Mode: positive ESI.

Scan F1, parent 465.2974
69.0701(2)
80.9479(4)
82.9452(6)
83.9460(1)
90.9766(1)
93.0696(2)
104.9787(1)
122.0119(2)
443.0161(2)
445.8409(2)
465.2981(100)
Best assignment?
Best ion formula, uncertain: C28H42NaO4+. This ion alone may not settle the call. RT 5.2 min.

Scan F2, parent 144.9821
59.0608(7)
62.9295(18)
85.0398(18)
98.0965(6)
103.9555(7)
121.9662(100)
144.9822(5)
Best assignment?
Reads as inorganic or metal-containing ion. This scan alone may not settle the call. RT 5.1 min.

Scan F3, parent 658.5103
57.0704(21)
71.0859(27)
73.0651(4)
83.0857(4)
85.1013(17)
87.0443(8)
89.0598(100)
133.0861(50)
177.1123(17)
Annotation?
Tentatively C13-Alcohol-10-ethoxylate, CCCCCCCCCCCCCOCCOCCOCCOCCOCCOCCOCCOCCOCCOCCO or a related isomer (C33H68O11, [M+NH4]+). Class: Organooxygen compounds. RT 5.1 min.
Peak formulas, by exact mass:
- 57.0704 C4H9+
- 71.0859 C5H11+
- 73.0651 C4H9O+
- 83.0857 C6H11+
- 85.1013 C6H13+
- 87.0443 C4H7O2+
- 89.0598 C4H9O2+
- 133.0861 C6H13O3+
- 177.1123 C8H17O4+
Chance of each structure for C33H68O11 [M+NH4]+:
- C13-Alcohol-10-ethoxylate, CCCCCCCCCCCCCOCCOCCOCCOCCOCCOCCOCCOCCOCCOCCO (0.38)
- CC(C)CCCCCCCCCCOCCOCCOCCOCCOCCOCCOCCOCCOCCOCCO (0.04)
- something else (0.58)

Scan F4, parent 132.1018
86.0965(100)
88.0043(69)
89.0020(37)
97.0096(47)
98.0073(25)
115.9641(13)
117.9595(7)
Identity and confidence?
Ion C6H14NO2+, likely [M+H]+ of C6H13NO2; structure open. Much of the strong signal is not assigned to this ion. RT 5.0 min.

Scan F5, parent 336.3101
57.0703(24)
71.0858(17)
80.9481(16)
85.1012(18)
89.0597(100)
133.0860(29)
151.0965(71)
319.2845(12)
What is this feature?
Tentatively Triethylene Glycol Monododecyl Ether, CCCCCCCCCCCCOCCOCCOCCO or a related isomer (C18H38O4, [M+NH4]+). RT 5.0 min.
Peak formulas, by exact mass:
- 57.0703 C4H9+
- 71.0858 C5H11+
- 85.1012 C6H13+
- 151.0965 C6H15O4+
- 319.2845 C18H39O4+ (loss of NH3)
Chance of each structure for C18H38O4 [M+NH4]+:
- Triethylene Glycol Monododecyl Ether, CCCCCCCCCCCCOCCOCCOCCO (0.56)
- 2-[2-[2-(10-methylundecoxy)ethoxy]ethoxy]ethanol, CC(C)CCCCCCCCCOCCOCCOCCO (0.06)
- 2-[2-[2-(3-methylundecoxy)ethoxy]ethoxy]ethanol, CCCCCCCCC(C)CCOCCOCCOCCO (0.05)
- 2-[2-[2-(9-methylundecoxy)ethoxy]ethoxy]ethanol, CCC(C)CCCCCCCCOCCOCCOCCO (0.04)
- 2-[2-[2-(5-methylundecoxy)ethoxy]ethoxy]ethanol, CCCCCCC(C)CCCCOCCOCCOCCO (0.03)
- something else (0.26)

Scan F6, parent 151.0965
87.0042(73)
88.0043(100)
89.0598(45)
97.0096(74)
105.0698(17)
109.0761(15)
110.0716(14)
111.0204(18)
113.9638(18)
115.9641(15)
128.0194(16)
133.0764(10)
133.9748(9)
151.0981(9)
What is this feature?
Best ion formula, uncertain: C6H15O4+. Much of the strong signal is not assigned to this ion. RT 5.1 min.

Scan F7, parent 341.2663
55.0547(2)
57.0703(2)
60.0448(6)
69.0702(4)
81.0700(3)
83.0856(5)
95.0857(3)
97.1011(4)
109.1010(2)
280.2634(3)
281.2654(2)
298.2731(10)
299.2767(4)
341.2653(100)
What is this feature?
Ion formula C18H38NaO4+; adduct and structure open. This ion alone may not settle the call. RT 5.0 min.
Peak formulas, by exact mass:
- 55.0547 C4H7+
- 57.0703 C4H9+
- 69.0702 C5H9+
- 81.0700 C6H9+
- 83.0856 C6H11+
- 95.0857 C7H11+
- 97.1011 C7H13+
- 109.1010 C8H13+
- 341.2653 C18H38NaO4+ precursor

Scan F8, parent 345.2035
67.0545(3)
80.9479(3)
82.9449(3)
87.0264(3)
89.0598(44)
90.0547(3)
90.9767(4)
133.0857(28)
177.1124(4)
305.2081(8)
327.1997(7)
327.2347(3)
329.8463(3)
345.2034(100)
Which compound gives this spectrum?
Best ion formula, uncertain: C19H30NaO4+. RT 4.9 min.
Peak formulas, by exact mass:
- 67.0545 C5H7+
- 345.2034 C19H30NaO4+ precursor
Chance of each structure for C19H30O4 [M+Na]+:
- Rapanone, CCCCCCCCCCCCCC1=C(O)C(=O)C=C(O)C1=O (0.15)
- something else (0.85)

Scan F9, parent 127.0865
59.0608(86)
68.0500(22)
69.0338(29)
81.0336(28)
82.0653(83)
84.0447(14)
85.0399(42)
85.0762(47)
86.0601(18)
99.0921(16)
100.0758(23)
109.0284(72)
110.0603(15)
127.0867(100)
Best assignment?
[M+H]+ of C6H10N2O; best candidate, uncertain: 2,4-dimethyl-4,5-dihydro-1H-pyrimidin-6-one, CC1=NC(C)CC(=O)N1. RT 5.2 min.
Peak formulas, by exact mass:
- 59.0608 C2H7N2+ (loss of C4H4O)
- 68.0500 C4H6N+ (loss of C2H5NO)
- 69.0338 C4H5O+ (loss of C2H6N2)
- 81.0336 C5H5O+ (loss of CH6N2)
- 82.0653 C5H8N+ (loss of CH3NO)
- 84.0447 C4H6NO+ (loss of C2H5N)
- 85.0399 C3H5N2O+ (loss of C3H6)
- 85.0762 C4H9N2+ (loss of C2H2O)
- 86.0601 C4H8NO+ (loss of C2H3N)
- 99.0921 C5H11N2+ (loss of CO)
- 100.0758 C5H10NO+ (loss of HCN)
- 110.0603 C6H8NO+ (loss of NH3)
- 127.0867 C6H11N2O+ precursor
Chance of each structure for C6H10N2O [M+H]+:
- 2,4-dimethyl-4,5-dihydro-1H-pyrimidin-6-one, CC1=NC(C)CC(=O)N1 (0.50)
- 2,5-dimethyl-4,5-dihydro-1H-pyrimidin-6-one, CC1=NCC(C)C(=O)N1 (0.12)
- 2-methyl-1,4,5,6-tetrahydro-1,3-diazepin-7-one, CC1=NCCCC(=O)N1 (0.05)
- something else (0.33)

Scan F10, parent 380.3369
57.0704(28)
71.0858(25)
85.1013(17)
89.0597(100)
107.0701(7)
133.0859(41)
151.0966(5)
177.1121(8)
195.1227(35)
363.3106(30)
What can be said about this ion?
Likely 3,6,9,12-Tetraoxatetracosan-1-ol, CCCCCCCCCCCCOCCOCCOCCOCCO or a close isomer (C20H42O5, [M+NH4]+). RT 4.9 min.
Peak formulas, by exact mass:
- 57.0704 C4H9+
- 71.0858 C5H11+
- 85.1013 C6H13+
- 107.0701 C4H11O3+
- 151.0966 C6H15O4+
- 195.1227 C8H19O5+
- 363.3106 C20H43O5+ (loss of NH3)
Chance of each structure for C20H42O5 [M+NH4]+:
- 3,6,9,12-Tetraoxatetracosan-1-ol, CCCCCCCCCCCCOCCOCCOCCOCCO (0.80)
- 2-[2-[2-[2-(5-methylundecoxy)ethoxy]ethoxy]ethoxy]ethanol, CCCCCCC(C)CCCCOCCOCCOCCOCCO (0.05)
- something else (0.15)

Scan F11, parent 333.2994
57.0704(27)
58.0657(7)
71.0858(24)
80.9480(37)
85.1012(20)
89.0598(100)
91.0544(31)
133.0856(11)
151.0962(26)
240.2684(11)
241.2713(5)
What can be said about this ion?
Tentatively 2-[2-(2-tridecoxyethoxy)ethoxy]ethanol, CCCCCCCCCCCCCOCCOCCOCCO or a related isomer (C19H40O4, [M+H]+). RT 5.2 min.
Peak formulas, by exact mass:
- 57.0704 C4H9+
- 71.0858 C5H11+
- 85.1012 C6H13+
- 91.0544 C7H7+
- 151.0962 C6H15O4+
Chance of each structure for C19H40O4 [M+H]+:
- 2-[2-(2-tridecoxyethoxy)ethoxy]ethanol, CCCCCCCCCCCCCOCCOCCOCCO (0.55)
- 2-[2-[2-(11-methyldodecoxy)ethoxy]ethoxy]ethanol, CC(C)CCCCCCCCCCOCCOCCOCCO (0.06)
- something else (0.39)

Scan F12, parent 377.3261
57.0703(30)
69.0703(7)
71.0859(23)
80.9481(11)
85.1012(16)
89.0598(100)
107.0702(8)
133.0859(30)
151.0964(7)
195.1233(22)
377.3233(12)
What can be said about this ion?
Tentatively 2-[2-[2-(2-tridecoxyethoxy)ethoxy]ethoxy]ethanol, CCCCCCCCCCCCCOCCOCCOCCOCCO or a related isomer (C21H44O5, [M+H]+). Class: Organooxygen compounds. RT 5.2 min.
Peak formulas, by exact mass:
- 57.0703 C4H9+
- 69.0703 C5H9+
- 71.0859 C5H11+
- 85.1012 C6H13+
- 107.0702 C4H11O3+
- 151.0964 C6H15O4+
- 195.1233 C8H19O5+
- 377.3233 C21H45O5+ precursor
Chance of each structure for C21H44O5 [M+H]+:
- 2-[2-[2-(2-tridecoxyethoxy)ethoxy]ethoxy]ethanol, CCCCCCCCCCCCCOCCOCCOCCOCCO (0.58)
- something else (0.42)

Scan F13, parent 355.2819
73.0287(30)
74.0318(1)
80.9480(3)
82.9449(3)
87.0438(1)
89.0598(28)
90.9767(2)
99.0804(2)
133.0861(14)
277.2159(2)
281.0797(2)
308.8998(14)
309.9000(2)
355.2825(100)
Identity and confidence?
By mass alone: 89.0598 C4H9O2+, 73.0287 C3H5O2+. Often a marker: 89.0598 (polyethylene glycol unit); isomers are possible. Formula: undetermined. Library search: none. RT 5.2 min.

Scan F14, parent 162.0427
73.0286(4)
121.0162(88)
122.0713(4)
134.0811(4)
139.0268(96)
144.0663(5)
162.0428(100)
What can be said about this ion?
Probably not a sample metabolite as such: calcium adduct ion, CaC2H10N4O2+. RT 5.3 min.

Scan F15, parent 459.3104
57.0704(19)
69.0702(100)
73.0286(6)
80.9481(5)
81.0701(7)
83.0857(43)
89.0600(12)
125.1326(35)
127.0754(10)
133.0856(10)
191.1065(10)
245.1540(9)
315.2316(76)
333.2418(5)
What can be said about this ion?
Tentatively Chaxine B, CC(C)C(C)C=CC(C)C1CCC2C(=CC(=O)OC3(C)CCC(O)CC3=O)C(=O)CCC21C or a related isomer (C28H42O5, [M+H]+). Class: Prenol lipids. RT 5.1 min.
Peak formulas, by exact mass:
- 57.0704 C4H9+
- 69.0702 C5H9+
- 73.0286 C3H5O2+
- 81.0701 C6H9+
- 83.0857 C6H11+
- 125.1326 C9H17+
- 127.0754 C7H11O2+
- 191.1065 C12H15O2+
- 245.1540 C16H21O2+
- 315.2316 C21H31O2+
- 333.2418 C21H33O3+
Chance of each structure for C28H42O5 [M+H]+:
- Chaxine B, CC(C)C(C)C=CC(C)C1CCC2C(=CC(=O)OC3(C)CCC(O)CC3=O)C(=O)CCC21C (0.38)
- CC(C)C(C)C=CC(C)C1CCC2C(=CC(=O)OC3CCC(C)(O)C(=O)C3)C(=O)CCC21C (0.22)
- something else (0.40)

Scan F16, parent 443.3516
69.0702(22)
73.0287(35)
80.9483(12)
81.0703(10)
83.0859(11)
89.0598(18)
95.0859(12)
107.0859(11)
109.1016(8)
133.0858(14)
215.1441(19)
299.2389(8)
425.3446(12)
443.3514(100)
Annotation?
Ion C29H47O3+, likely [M+H]+ of C29H46O3; structure open. RT 5.0 min.
Peak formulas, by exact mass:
- 69.0702 C5H9+
- 73.0287 C3H5O2+
- 81.0703 C6H9+
- 83.0859 C6H11+
- 95.0859 C7H11+
- 107.0859 C8H11+
- 109.1016 C8H13+
- 215.1441 C15H19O+
- 299.2389 C21H31O+
- 443.3514 C29H47O3+ precursor
Chance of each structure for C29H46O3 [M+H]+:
- 7-Oxocholesteryl acetate, CC(=O)OC1CCC2(C)C(=CC(=O)C3C2CCC2(C)C(C(C)CCCC(C)C)CCC32)C1 (0.17)
- Nandrolone undecanoate, CCCCCCCCCCC(=O)OC1CCC2C3CCC4=CC(=O)CCC4C3CCC12C (0.12)
- CCC(CC(=O)C(C)C1CCC2C3CC(=O)C4CC(=O)CCC4(C)C3CCC12C)C(C)C (0.05)
- something else (0.66)

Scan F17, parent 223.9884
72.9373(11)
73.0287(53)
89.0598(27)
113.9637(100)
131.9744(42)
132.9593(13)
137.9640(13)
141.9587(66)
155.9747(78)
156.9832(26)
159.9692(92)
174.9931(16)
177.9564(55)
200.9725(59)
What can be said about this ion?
Reads as inorganic or metal-containing ion. RT 5.0 min.

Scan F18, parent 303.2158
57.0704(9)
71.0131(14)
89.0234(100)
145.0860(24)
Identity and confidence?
[M+H]+ of C16H30O5; best candidate, uncertain: dibutyl 2-butoxybutanedioate, CCCCOC(=O)CC(OCCCC)C(=O)OCCCC. RT 5.0 min.
Peak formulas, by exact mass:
- 57.0704 C4H9+
- 71.0131 C3H3O2+
- 89.0234 C3H5O3+
- 145.0860 C7H13O3+
Chance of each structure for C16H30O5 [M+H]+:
- dibutyl 2-butoxybutanedioate, CCCCOC(=O)CC(OCCCC)C(=O)OCCCC (0.60)
- bis(2-methylpropyl) 2-(2-methylpropoxy)butanedioate, CC(C)COC(=O)CC(OCC(C)C)C(=O)OCC(C)C (0.09)
- something else (0.31)

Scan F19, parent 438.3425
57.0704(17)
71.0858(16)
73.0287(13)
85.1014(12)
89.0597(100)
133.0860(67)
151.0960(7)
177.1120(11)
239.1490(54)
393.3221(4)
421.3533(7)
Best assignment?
Ion C22H48NO7+, likely [M+NH4]+ of C22H44O7; structure open. Class: Carboxylic acids and derivatives. RT 5.1 min.
Peak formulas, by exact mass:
- 57.0704 C4H9+
- 71.0858 C5H11+
- 73.0287 C3H5O2+
- 85.1014 C6H13+
- 89.0597 C4H9O2+
- 133.0860 C6H13O3+
- 151.0960 C6H15O4+
- 177.1120 C8H17O4+
- 239.1490 C10H23O6+
- 393.3221 C21H45O6+ (loss of CH3NO)

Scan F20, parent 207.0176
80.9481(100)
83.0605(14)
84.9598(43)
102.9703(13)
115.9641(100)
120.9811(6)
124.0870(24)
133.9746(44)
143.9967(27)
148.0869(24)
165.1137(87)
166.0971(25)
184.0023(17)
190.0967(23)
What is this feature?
By mass alone: 83.0605 C4H7N2+. Formula: undetermined. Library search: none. RT 5.1 min.

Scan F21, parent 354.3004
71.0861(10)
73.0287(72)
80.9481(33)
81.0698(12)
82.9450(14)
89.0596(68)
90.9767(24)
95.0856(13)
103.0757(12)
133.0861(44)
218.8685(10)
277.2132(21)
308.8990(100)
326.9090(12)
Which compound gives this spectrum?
Ion C21H40NO3+, likely [M+NH4]+ of C21H36O3; structure open. This scan alone may not settle the call. RT 5.2 min.
Peak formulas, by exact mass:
- 71.0861 C5H11+
- 73.0287 C3H5O2+
- 81.0698 C6H9+
- 95.0856 C7H11+
- 103.0757 C5H11O2+

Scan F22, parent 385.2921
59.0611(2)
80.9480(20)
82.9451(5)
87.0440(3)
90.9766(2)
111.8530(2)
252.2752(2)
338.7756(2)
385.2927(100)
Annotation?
Ion formula C20H42NaO5+; adduct and structure open. This ion alone may not settle the call. RT 5.0 min.

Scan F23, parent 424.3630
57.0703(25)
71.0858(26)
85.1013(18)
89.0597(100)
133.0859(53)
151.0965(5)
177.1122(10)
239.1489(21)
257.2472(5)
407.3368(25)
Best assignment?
Tentatively Laureth-5, CCCCCCCCCCCCOCCOCCOCCOCCOCCO or a related isomer (C22H46O6, [M+NH4]+). Class: Organooxygen compounds. RT 4.9 min.
Peak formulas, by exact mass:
- 57.0703 C4H9+
- 71.0858 C5H11+
- 85.1013 C6H13+
- 151.0965 C6H15O4+
- 239.1489 C10H23O6+
- 407.3368 C22H47O6+ (loss of NH3)
Chance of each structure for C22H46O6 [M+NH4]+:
- Laureth-5, CCCCCCCCCCCCOCCOCCOCCOCCOCCO (0.69)
- CCCCCC(C)CCCCCOCCOCCOCCOCCOCCO (0.07)
- CCCCCCCCC(C)CCOCCOCCOCCOCCOCCO (0.06)
- CCCCCCC(C)CCCCOCCOCCOCCOCCOCCO (0.03)
- something else (0.15)

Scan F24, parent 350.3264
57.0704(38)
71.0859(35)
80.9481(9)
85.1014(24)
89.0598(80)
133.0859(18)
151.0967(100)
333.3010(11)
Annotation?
Tentatively 2-[2-(2-tridecoxyethoxy)ethoxy]ethanol, CCCCCCCCCCCCCOCCOCCOCCO or a related isomer (C19H40O4, [M+NH4]+). Class: Organooxygen compounds. RT 5.0 min.
Peak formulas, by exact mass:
- 57.0704 C4H9+
- 71.0859 C5H11+
- 85.1014 C6H13+
- 151.0967 C6H15O4+
- 333.3010 C19H41O4+ (loss of NH3)
Chance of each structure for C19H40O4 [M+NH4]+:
- 2-[2-(2-tridecoxyethoxy)ethoxy]ethanol, CCCCCCCCCCCCCOCCOCCOCCO (0.58)
- 2-[2-[2-(11-methyldodecoxy)ethoxy]ethoxy]ethanol, CC(C)CCCCCCCCCCOCCOCCOCCO (0.07)
- something else (0.35)

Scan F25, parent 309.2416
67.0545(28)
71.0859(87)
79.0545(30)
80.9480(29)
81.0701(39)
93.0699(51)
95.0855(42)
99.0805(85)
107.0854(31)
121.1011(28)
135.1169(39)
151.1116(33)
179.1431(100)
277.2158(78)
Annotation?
A weak lead: FA 18:3;O methyl ester, C19H32O3, [M+H]+. RT 5.1 min.
Peak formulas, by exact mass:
- 67.0545 C5H7+
- 71.0859 C5H11+
- 79.0545 C6H7+
- 81.0701 C6H9+
- 93.0699 C7H9+
- 95.0855 C7H11+
- 99.0805 C6H11O+
- 107.0854 C8H11+
- 121.1011 C9H13+
- 135.1169 C10H15+
- 151.1116 C10H15O+
- 179.1431 C12H19O+
- 277.2158 C18H29O2+ (loss of CH4O)

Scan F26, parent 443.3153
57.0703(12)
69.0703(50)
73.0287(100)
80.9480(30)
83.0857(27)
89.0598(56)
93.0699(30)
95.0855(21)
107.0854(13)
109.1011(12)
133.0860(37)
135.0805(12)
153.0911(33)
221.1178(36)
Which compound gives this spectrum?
Best ion formula, uncertain: C28H43O4+. RT 5.1 min.
Peak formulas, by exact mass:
- 57.0703 C4H9+
- 69.0703 C5H9+
- 73.0287 C3H5O2+
- 83.0857 C6H11+
- 93.0699 C7H9+
- 95.0855 C7H11+
- 107.0854 C8H11+
- 109.1011 C8H13+
- 135.0805 C9H11O+
- 153.0911 C9H13O2+
- 221.1178 C13H17O3+

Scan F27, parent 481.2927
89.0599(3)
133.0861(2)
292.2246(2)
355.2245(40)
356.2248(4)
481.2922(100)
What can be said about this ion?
Ion C28H42NaO5+, likely [M+Na]+ of C28H42O5; structure open. RT 5.1 min.
Chance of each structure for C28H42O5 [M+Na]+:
- Chaxine B, CC(C)C(C)C=CC(C)C1CCC2C(=CC(=O)OC3(C)CCC(O)CC3=O)C(=O)CCC21C (0.23)
- something else (0.77)

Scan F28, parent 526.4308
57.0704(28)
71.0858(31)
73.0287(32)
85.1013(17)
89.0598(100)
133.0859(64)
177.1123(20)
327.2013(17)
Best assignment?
Likely CCCCCCCCCCCCCOCCOCCOCCOCCOCCOCCOCCO or a close isomer (C27H56O8, [M+NH4]+). RT 5.0 min.
Peak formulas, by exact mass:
- 57.0704 C4H9+
- 71.0858 C5H11+
- 73.0287 C3H5O2+
- 85.1013 C6H13+
- 327.2013 C14H31O8+
Chance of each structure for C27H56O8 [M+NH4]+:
- CCCCCCCCCCCCCOCCOCCOCCOCCOCCOCCOCCO (0.70)
- CC(C)CCCCCCCCCCOCCOCCOCCOCCOCCOCCOCCO (0.04)
- something else (0.26)

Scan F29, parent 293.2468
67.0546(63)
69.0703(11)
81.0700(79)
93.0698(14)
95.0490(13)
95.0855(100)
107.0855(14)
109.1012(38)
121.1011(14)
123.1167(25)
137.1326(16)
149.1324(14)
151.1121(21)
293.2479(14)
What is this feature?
A weak lead: FA 18:3 methyl ester, C19H32O2, [M+H]+. RT 5.0 min.
Peak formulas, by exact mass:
- 67.0546 C5H7+
- 69.0703 C5H9+
- 81.0700 C6H9+
- 93.0698 C7H9+
- 95.0490 C6H7O+
- 95.0855 C7H11+
- 107.0855 C8H11+
- 109.1012 C8H13+
- 121.1011 C9H13+
- 123.1167 C9H15+
- 137.1326 C10H17+
- 149.1324 C11H17+
- 151.1121 C10H15O+
- 293.2479 C19H33O2+ precursor

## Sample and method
Source given for the study: environmental samples
MS platform: Q Exactive
Preparation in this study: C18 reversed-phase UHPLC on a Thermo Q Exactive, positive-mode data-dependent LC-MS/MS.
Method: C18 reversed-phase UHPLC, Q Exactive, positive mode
Data set: EMP 500 Metabolomics
